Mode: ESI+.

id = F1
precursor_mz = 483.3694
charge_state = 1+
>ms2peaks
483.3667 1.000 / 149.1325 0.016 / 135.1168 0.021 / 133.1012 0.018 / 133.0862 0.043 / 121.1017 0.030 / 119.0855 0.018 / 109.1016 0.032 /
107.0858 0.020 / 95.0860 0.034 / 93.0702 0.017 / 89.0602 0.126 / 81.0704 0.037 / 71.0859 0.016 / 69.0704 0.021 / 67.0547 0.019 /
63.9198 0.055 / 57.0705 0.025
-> Low-mass fragments fit 149.1325 C11H17+, 135.1168 C10H15+, 133.1012 C10H13+, 133.0862 C6H13O3+, 121.1017 C9H13+, 119.0855 C9H11+, 109.1016 C8H13+, 107.0858 C8H11+, 95.0860 C7H11+, 93.0702 C7H9+, 89.0602 C4H9O2+, 81.0704 C6H9+, 71.0859 C5H11+, 69.0704 C5H9+, 67.0547 C5H7+. Possible markers: 133.0862 (polyethylene glycol unit), 89.0602 (polyethylene glycol unit). Retention time: 8.5 min.

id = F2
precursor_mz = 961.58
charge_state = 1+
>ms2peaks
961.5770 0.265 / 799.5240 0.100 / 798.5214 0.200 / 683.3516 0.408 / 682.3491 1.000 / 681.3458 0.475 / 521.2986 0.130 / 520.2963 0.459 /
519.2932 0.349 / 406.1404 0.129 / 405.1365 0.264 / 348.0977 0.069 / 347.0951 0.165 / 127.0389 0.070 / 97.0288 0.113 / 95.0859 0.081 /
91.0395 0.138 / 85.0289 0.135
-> Low-mass fragments fit 127.0389 C6H7O3+, 97.0288 C5H5O2+, 95.0859 C7H11+, 91.0395 C3H7O3+, 85.0289 C4H5O2+. Retention time: 8.5 min.

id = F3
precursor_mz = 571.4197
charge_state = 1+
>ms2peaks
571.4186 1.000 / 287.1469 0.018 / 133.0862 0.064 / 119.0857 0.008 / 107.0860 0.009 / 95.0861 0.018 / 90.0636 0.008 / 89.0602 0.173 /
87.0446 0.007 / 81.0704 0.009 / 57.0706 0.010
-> Low-mass fragments fit 133.0862 C6H13O3+, 107.0860 C8H11+, 95.0861 C7H11+, 89.0602 C4H9O2+, 81.0704 C6H9+. Possible markers: 133.0862 (polyethylene glycol unit), 89.0602 (polyethylene glycol unit). Retention time: 8.5 min.

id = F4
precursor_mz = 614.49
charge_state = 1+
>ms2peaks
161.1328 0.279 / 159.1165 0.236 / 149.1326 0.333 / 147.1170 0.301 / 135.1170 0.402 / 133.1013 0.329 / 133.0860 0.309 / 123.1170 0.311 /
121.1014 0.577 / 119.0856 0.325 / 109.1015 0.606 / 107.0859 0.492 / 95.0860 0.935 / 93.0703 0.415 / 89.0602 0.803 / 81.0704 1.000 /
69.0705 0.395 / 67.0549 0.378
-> Low-mass fragments fit 161.1328 C12H17+, 149.1326 C11H17+, 147.1170 C11H15+, 135.1170 C10H15+, 133.1013 C10H13+, 133.0860 C6H13O3+, 123.1170 C9H15+, 121.1014 C9H13+, 119.0856 C9H11+, 109.1015 C8H13+, 107.0859 C8H11+, 95.0860 C7H11+, 93.0703 C7H9+, 89.0602 C4H9O2+, 81.0704 C6H9+. Possible markers: 133.0860 (polyethylene glycol unit), 89.0602 (polyethylene glycol unit). Retention time: 8.5 min.

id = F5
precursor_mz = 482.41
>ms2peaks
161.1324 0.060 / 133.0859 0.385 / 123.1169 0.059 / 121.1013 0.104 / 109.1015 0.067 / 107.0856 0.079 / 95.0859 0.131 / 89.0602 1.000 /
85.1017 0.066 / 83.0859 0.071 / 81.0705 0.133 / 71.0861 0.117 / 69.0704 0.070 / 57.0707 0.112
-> Low-mass fragments fit 161.1324 C12H17+, 133.0859 C6H13O3+, 123.1169 C9H15+, 121.1013 C9H13+, 109.1015 C8H13+, 107.0856 C8H11+, 95.0859 C7H11+, 89.0602 C4H9O2+, 85.1017 C6H13+, 83.0859 C6H11+, 69.0704 C5H9+. Possible markers: 133.0859 (polyethylene glycol unit), 89.0602 (polyethylene glycol unit). Retention time: 8.6 min.

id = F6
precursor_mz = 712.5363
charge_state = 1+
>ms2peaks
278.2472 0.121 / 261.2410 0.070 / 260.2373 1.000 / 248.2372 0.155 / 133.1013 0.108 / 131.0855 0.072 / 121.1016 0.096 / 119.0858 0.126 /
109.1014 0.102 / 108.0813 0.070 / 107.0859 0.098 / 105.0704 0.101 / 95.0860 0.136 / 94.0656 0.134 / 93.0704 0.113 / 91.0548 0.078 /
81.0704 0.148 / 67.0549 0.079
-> Low-mass fragments fit 133.1013 C10H13+, 131.0855 C10H11+, 121.1016 C9H13+, 119.0858 C9H11+, 109.1014 C8H13+, 108.0813 C7H10N+, 107.0859 C8H11+, 105.0704 C8H9+, 95.0860 C7H11+, 94.0656 C6H8N+, 93.0704 C7H9+, 81.0704 C6H9+. Retention time: 8.6 min.

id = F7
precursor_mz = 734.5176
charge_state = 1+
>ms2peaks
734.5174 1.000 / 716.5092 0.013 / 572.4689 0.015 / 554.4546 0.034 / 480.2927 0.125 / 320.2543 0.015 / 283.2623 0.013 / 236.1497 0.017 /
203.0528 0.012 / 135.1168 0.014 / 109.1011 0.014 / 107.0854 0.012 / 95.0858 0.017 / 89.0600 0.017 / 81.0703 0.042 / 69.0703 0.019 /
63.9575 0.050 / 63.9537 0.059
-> Low-mass fragments fit 135.1168 C10H15+, 109.1011 C8H13+, 107.0854 C8H11+, 95.0858 C7H11+, 89.0600 C4H9O2+, 81.0703 C6H9+, 69.0703 C5H9+. Retention time: 8.6 min.

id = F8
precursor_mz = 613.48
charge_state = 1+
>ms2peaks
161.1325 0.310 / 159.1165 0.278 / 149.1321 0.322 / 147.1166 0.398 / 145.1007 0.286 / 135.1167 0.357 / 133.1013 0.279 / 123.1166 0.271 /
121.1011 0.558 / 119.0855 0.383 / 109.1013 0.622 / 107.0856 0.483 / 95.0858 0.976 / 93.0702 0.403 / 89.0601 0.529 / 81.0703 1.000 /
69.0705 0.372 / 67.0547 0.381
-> Low-mass fragments fit 161.1325 C12H17+, 159.1165 C12H15+, 147.1166 C11H15+, 135.1167 C10H15+, 133.1013 C10H13+, 123.1166 C9H15+, 121.1011 C9H13+, 119.0855 C9H11+, 109.1013 C8H13+, 107.0856 C8H11+, 95.0858 C7H11+, 93.0702 C7H9+, 89.0601 C4H9O2+, 81.0703 C6H9+, 67.0547 C5H7+. Possible markers: 89.0601 (polyethylene glycol unit). Retention time: 8.6 min.

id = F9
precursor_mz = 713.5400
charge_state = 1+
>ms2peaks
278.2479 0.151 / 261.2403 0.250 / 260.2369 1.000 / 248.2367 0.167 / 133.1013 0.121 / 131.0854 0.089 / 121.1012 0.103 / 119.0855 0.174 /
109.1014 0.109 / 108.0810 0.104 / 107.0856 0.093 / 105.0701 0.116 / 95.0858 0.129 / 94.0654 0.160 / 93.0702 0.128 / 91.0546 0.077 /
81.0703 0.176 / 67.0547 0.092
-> Tentatively the lipid HexCer 34:3;O3 (C40H73NO9, [M+H]+). What was isolated is the M+1 isotope of that ion. Retention time: 8.6 min.

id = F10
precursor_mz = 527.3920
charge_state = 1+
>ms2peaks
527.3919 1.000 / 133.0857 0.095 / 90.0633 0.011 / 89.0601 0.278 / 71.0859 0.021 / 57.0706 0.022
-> Low-mass fragments fit 133.0857 C6H13O3+, 89.0601 C4H9O2+, 71.0859 C5H11+. Possible markers: 133.0857 (polyethylene glycol unit), 89.0601 (polyethylene glycol unit). Retention time: 8.6 min.

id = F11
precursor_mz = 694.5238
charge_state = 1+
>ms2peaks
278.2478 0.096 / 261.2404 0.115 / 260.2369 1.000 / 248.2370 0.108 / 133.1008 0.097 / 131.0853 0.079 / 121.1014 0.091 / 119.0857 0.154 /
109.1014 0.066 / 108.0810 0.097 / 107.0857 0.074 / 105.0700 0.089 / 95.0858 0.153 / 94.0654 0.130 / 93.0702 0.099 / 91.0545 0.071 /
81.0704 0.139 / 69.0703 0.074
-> Low-mass fragments fit 131.0853 C10H11+, 121.1014 C9H13+, 119.0857 C9H11+, 109.1014 C8H13+, 108.0810 C7H10N+, 107.0857 C8H11+, 105.0700 C8H9+, 95.0858 C7H11+, 94.0654 C6H8N+, 93.0702 C7H9+, 91.0545 C7H7+, 81.0704 C6H9+, 69.0703 C5H9+. Retention time: 8.6 min.

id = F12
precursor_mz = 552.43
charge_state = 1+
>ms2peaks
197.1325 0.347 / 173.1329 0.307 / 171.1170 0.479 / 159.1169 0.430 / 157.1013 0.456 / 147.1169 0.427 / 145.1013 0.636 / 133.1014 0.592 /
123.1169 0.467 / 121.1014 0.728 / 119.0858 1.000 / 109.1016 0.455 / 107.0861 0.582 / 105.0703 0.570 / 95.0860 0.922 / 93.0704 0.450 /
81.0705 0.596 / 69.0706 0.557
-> Low-mass fragments fit 173.1329 C13H17+, 171.1170 C13H15+, 159.1169 C12H15+, 157.1013 C12H13+, 147.1169 C11H15+, 145.1013 C11H13+, 133.1014 C10H13+, 123.1169 C9H15+, 121.1014 C9H13+, 119.0858 C9H11+, 109.1016 C8H13+, 107.0861 C8H11+, 105.0703 C8H9+, 95.0860 C7H11+, 93.0704 C7H9+. Retention time: 8.6 min.

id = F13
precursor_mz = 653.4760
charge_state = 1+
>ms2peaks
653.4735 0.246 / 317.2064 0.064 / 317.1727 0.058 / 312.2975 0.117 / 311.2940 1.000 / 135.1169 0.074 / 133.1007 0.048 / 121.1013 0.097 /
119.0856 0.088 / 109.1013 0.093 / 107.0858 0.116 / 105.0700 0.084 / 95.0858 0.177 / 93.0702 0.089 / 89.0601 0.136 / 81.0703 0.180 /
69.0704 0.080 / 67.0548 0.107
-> Low-mass fragments fit 135.1169 C10H15+, 121.1013 C9H13+, 119.0856 C9H11+, 109.1013 C8H13+, 107.0858 C8H11+, 105.0700 C8H9+, 95.0858 C7H11+, 93.0702 C7H9+, 89.0601 C4H9O2+, 81.0703 C6H9+, 69.0704 C5H9+, 67.0548 C5H7+. Retention time: 8.6 min.

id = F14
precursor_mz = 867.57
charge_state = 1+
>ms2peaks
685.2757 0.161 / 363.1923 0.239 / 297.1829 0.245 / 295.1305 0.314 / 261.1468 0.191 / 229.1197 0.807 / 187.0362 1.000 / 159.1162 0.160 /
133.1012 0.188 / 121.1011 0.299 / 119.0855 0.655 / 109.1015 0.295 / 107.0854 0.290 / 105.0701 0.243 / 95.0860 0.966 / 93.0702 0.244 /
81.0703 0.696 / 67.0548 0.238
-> Low-mass fragments fit 133.1012 C10H13+, 121.1011 C9H13+, 119.0855 C9H11+, 109.1015 C8H13+, 107.0854 C8H11+, 105.0701 C8H9+, 95.0860 C7H11+, 93.0702 C7H9+, 81.0703 C6H9+. Retention time: 8.6 min.

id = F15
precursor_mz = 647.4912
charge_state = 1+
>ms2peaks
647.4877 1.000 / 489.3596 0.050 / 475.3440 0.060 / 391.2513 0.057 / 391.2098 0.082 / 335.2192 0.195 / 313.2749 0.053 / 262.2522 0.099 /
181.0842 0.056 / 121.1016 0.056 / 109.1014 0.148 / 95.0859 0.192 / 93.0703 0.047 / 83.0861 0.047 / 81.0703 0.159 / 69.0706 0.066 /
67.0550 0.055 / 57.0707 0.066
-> Low-mass fragments fit 121.1016 C9H13+, 109.1014 C8H13+, 95.0859 C7H11+, 93.0703 C7H9+, 83.0861 C6H11+, 81.0703 C6H9+. Retention time: 8.7 min.

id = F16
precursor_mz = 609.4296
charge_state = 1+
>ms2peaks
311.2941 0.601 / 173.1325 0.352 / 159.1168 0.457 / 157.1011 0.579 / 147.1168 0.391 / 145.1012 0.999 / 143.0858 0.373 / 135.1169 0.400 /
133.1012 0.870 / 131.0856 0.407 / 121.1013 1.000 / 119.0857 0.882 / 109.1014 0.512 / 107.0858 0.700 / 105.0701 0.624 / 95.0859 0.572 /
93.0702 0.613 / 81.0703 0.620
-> Low-mass fragments fit 173.1325 C13H17+, 159.1168 C12H15+, 157.1011 C12H13+, 147.1168 C11H15+, 145.1012 C11H13+, 143.0858 C11H11+, 135.1169 C10H15+, 133.1012 C10H13+, 131.0856 C10H11+, 121.1013 C9H13+, 119.0857 C9H11+, 109.1014 C8H13+, 107.0858 C8H11+, 105.0701 C8H9+, 95.0859 C7H11+, 93.0702 C7H9+, 81.0703 C6H9+. Retention time: 8.7 min.

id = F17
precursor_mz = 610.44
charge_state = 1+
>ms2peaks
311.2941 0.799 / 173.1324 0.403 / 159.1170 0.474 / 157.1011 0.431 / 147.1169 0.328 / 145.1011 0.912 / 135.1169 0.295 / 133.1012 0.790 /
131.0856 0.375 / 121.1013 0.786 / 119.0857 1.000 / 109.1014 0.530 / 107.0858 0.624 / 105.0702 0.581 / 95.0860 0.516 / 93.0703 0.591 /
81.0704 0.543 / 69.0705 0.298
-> Low-mass fragments fit 173.1324 C13H17+, 159.1170 C12H15+, 157.1011 C12H13+, 147.1169 C11H15+, 145.1011 C11H13+, 135.1169 C10H15+, 133.1012 C10H13+, 131.0856 C10H11+, 121.1013 C9H13+, 119.0857 C9H11+, 109.1014 C8H13+, 107.0858 C8H11+, 105.0702 C8H9+, 95.0860 C7H11+, 93.0703 C7H9+, 81.0704 C6H9+. Retention time: 8.7 min.

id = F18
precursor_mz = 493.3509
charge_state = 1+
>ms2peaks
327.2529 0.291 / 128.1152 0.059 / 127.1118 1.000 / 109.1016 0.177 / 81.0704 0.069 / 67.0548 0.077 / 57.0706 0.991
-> Low-mass fragments fit 127.1118 C8H15O+, 109.1016 C8H13+. Retention time: 8.7 min.

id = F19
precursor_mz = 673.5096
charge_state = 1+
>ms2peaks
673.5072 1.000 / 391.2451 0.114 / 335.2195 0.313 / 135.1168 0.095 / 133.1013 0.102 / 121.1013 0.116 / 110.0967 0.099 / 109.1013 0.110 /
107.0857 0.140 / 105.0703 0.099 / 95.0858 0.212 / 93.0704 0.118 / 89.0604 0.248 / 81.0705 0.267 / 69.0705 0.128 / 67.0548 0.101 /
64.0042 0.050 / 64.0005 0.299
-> Low-mass fragments fit 135.1168 C10H15+, 133.1013 C10H13+, 121.1013 C9H13+, 110.0967 C7H12N+, 109.1013 C8H13+, 107.0857 C8H11+, 105.0703 C8H9+, 95.0858 C7H11+, 93.0704 C7H9+. Retention time: 8.7 min.

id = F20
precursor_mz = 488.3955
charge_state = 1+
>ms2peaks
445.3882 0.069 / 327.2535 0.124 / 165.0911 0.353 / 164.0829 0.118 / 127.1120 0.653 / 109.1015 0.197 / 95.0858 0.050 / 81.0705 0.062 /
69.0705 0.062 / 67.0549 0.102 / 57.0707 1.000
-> Low-mass fragments fit 165.0911 C10H13O2+, 127.1120 C8H15O+, 109.1015 C8H13+. Retention time: 8.7 min.

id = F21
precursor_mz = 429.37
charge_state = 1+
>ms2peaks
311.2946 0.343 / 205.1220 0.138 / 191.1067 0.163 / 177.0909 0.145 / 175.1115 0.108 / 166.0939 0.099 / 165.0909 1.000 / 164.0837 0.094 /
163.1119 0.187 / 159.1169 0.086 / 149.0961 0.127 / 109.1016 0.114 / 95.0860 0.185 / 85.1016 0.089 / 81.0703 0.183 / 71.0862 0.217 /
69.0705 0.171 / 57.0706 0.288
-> Low-mass fragments fit 163.1119 C11H15O+, 159.1169 C12H15+, 149.0961 C10H13O+, 109.1016 C8H13+, 95.0860 C7H11+, 85.1016 C6H13+, 81.0703 C6H9+. Retention time: 8.7 min.

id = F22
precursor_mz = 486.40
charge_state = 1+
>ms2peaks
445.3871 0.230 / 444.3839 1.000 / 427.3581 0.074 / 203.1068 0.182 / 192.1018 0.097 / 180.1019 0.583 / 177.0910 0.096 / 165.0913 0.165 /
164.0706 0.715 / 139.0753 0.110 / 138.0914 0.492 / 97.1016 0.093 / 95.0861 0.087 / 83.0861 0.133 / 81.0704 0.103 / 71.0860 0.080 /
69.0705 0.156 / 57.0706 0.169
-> Low-mass fragments fit 165.0913 C10H13O2+, 138.0914 C8H12NO+, 97.1016 C7H13+, 95.0861 C7H11+, 83.0861 C6H11+, 81.0704 C6H9+, 71.0860 C5H11+. Retention time: 8.7 min.

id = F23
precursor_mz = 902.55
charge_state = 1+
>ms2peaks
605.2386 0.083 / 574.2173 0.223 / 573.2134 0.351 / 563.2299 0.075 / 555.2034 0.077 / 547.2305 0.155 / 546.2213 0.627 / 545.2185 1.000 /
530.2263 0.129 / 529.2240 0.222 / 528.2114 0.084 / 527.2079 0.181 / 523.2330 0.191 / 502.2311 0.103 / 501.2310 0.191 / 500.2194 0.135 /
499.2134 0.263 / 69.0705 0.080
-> Likely formula C55H72N4O7 ([M+H]+, ion C55H73N4O7+). What was isolated is the M+1 isotope of that ion. Retention time: 8.7 min.

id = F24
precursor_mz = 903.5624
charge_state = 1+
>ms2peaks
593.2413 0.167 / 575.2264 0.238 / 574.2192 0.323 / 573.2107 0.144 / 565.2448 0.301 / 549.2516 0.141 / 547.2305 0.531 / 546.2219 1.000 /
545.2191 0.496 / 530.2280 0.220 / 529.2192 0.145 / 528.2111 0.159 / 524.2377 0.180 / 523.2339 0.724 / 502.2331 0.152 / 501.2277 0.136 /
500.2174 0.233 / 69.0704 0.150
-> Not annotated. Retention time: 8.7 min.

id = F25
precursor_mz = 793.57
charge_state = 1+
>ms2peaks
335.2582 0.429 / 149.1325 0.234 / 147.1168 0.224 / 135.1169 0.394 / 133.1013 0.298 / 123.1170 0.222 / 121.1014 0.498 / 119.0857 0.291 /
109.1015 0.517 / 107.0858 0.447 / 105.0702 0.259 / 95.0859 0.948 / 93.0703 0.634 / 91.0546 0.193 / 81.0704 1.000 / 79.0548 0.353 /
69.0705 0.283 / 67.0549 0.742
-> Low-mass fragments fit 149.1325 C11H17+, 147.1168 C11H15+, 135.1169 C10H15+, 133.1013 C10H13+, 123.1170 C9H15+, 121.1014 C9H13+, 119.0857 C9H11+, 109.1015 C8H13+, 107.0858 C8H11+, 105.0702 C8H9+, 95.0859 C7H11+, 93.0703 C7H9+, 91.0546 C7H7+, 81.0704 C6H9+, 79.0548 C6H7+. Possible markers: 91.0546 (benzyl or tropylium). Retention time: 8.7 min.

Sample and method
Organism or sample type: Euphorbiaceae
Acquired on: Q-Exactive Plus
Preparation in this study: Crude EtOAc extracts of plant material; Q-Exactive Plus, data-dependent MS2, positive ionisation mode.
Run details: setting: New Caledonia; material: plant crude extract; extract: ethyl acetate; method: Q-Exactive Plus, ddMS2, positive mode
Title: New Caledonian Euphorbiaceae part1
